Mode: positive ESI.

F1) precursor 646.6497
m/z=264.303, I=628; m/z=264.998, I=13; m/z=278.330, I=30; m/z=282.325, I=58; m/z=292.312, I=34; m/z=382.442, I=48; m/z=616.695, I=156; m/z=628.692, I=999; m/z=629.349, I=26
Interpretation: Ion formula C43H84NO2+; adduct and structure open. A better scan would help confirm this. Much of the strong signal is not assigned to this ion. Retention 25.7 min.

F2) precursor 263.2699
m/z=104.992, I=39; m/z=132.139, I=999 "C7H18NO+"; m/z=146.154, I=20; m/z=245.153, I=13; m/z=245.227, I=13
Interpretation: Tentative composition C14H35N2O2+. Retention 25.6 min.

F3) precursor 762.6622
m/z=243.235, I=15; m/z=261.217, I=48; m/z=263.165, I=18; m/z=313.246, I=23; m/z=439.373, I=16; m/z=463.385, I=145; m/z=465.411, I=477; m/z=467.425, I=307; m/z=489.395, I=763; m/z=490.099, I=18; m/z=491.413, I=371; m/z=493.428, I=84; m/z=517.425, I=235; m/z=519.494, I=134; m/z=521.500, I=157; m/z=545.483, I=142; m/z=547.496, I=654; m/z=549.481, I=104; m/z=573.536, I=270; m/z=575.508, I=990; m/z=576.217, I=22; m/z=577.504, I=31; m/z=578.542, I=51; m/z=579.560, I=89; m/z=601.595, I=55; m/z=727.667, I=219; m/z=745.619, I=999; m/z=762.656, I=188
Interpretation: Tentative composition C47H88NO6+. Retention 25.6 min.

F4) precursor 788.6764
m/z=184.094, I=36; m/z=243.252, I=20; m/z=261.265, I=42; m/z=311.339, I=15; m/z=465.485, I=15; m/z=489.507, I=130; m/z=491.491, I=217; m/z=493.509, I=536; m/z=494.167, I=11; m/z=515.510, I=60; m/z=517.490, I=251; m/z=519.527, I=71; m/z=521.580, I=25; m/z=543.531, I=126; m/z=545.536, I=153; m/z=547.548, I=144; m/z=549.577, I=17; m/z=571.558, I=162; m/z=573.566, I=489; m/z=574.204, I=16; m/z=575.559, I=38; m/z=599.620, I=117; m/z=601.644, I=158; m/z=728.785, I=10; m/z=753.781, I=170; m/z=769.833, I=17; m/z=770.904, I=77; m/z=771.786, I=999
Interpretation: Tentative composition C49H90NO6+. A better scan would help confirm this. Retention 25.7 min.

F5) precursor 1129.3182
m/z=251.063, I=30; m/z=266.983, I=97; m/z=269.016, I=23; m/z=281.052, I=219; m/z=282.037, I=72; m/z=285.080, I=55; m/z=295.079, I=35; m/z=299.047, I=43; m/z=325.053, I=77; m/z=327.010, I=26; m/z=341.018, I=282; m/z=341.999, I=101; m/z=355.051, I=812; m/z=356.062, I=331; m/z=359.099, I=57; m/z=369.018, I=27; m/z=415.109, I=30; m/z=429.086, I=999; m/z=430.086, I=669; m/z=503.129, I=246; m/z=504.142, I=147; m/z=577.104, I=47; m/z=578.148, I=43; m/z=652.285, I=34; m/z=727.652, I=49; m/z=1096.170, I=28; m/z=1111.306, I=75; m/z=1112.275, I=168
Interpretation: Reads as siloxane background ion. A better scan would help confirm this. Retention 25.5 min.

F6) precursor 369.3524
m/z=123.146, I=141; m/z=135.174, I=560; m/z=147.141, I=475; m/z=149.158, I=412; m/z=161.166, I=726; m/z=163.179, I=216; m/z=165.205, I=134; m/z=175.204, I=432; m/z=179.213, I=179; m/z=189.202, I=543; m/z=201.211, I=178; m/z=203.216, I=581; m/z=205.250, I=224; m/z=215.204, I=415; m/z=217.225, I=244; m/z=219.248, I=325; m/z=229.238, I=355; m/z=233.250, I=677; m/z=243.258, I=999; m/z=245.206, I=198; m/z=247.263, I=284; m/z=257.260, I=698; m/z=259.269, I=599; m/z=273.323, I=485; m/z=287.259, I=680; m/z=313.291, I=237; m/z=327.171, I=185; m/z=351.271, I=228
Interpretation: Tentative composition C27H45+. A better scan would help confirm this. Much of the strong signal is not assigned to this ion. Retention 25.8 min.

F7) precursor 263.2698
m/z=104.992, I=47; m/z=132.139, I=999 "C7H18NO+"; m/z=146.154, I=17; m/z=245.155, I=14; m/z=245.227, I=19
Interpretation: Tentative composition C14H35N2O2+. Retention 25.8 min.

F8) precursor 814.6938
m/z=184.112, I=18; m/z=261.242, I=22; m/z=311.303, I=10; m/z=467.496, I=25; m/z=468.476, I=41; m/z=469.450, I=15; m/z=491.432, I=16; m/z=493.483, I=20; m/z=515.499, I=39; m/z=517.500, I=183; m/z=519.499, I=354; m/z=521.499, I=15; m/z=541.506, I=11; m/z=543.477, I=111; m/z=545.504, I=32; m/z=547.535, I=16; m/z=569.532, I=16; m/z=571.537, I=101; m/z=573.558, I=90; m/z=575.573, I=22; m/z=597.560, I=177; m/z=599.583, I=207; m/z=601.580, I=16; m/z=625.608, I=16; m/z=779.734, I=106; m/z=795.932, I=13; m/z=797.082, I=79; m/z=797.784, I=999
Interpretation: Tentative composition C51H92NO6+. A better scan would help confirm this. Retention 25.7 min.

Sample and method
Species: Homo sapiens
Instrument: LTQ Velos ETD
Study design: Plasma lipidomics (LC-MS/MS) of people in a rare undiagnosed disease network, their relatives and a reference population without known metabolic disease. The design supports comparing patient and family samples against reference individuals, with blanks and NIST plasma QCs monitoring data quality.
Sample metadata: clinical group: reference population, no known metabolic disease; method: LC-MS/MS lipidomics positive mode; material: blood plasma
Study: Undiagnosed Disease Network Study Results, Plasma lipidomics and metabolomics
